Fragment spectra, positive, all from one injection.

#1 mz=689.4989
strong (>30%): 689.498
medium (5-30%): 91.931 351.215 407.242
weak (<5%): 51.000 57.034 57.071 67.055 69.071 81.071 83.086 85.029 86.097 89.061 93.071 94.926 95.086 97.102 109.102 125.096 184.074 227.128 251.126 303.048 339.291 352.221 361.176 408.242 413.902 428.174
Fragments with one fitting formula: 109.102 C8H13+, 97.102 C7H13+, 95.086 C7H11+, 89.061 C4H9O2+, 86.097 C5H12N+, 83.086 C6H11+, 81.071 C6H9+, 69.071 C5H9+, 67.055 C5H7+, 57.071 C4H9+. RT = 403 s

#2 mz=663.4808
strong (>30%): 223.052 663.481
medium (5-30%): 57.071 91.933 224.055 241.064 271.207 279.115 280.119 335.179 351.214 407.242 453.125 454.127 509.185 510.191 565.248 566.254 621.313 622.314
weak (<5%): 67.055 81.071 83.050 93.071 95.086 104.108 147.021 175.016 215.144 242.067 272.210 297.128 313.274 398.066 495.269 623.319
Best ion formula, uncertain: C37H68NaO8+. A better scan would help confirm this. RT = 406 s

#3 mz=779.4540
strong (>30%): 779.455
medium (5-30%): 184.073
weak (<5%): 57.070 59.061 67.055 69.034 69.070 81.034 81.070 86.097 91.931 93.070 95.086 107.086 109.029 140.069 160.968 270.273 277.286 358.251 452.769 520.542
Fragments with one fitting formula: 107.086 C8H11+, 95.086 C7H11+, 93.070 C7H9+, 86.097 C5H12N+, 81.070 C6H9+, 69.070 C5H9+, 67.055 C5H7+, 59.061 C2H7N2+, 57.070 C4H9+. RT = 406 s

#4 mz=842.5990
strong (>30%): 184.074
medium (5-30%): 59.061 86.097 [C5H12N+] 125.000 185.077 659.522 783.515
weak (<5%): 146.981 660.527
Best ion formula, uncertain: C48H86NNaO7P+. (p = 0.51). RT = 410 s

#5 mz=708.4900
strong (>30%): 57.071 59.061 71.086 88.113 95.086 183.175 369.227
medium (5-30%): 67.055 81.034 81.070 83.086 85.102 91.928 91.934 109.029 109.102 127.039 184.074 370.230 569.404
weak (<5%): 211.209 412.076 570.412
Fragments with one fitting formula: 109.102 C8H13+, 95.086 C7H11+, 88.113 C5H14N+, 85.102 C6H13+, 83.086 C6H11+, 81.070 C6H9+, 71.086 C5H11+, 67.055 C5H7+, 59.061 C2H7N2+, 57.071 C4H9+. RT = 417 s

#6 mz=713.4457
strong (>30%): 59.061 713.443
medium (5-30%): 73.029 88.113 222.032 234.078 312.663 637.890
Fragments with one fitting formula: 88.113 C5H14N+, 73.029 C3H5O2+, 59.061 C2H7N2+. RT = 418 s

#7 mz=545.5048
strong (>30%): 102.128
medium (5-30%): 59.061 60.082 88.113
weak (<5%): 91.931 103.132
Candidate ion formulas, none certain: C35H65N2O2+, score 0.77. If right, neutral C35H64N2O2, [M+H]+. Under C35H65N2O2+: main product ions: 102.128 C6H16N+, 88.113 C5H14N+, 60.082 C3H10N+, 59.061 C2H7N2+. RT = 426 s

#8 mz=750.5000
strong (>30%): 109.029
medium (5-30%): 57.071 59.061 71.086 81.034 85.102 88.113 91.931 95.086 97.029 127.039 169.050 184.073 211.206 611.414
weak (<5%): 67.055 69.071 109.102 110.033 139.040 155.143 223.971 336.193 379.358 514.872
Fragments with one fitting formula: 95.086 C7H11+, 88.113 C5H14N+, 85.102 C6H13+, 71.086 C5H11+, 59.061 C2H7N2+, 57.071 C4H9+. RT = 431 s

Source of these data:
Mass spectrometer: Q-Exactive
Preparation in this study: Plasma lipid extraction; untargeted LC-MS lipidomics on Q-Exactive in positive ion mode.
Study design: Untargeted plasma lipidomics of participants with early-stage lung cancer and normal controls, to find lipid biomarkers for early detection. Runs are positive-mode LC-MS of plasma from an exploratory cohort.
Run type: pooled QC
Data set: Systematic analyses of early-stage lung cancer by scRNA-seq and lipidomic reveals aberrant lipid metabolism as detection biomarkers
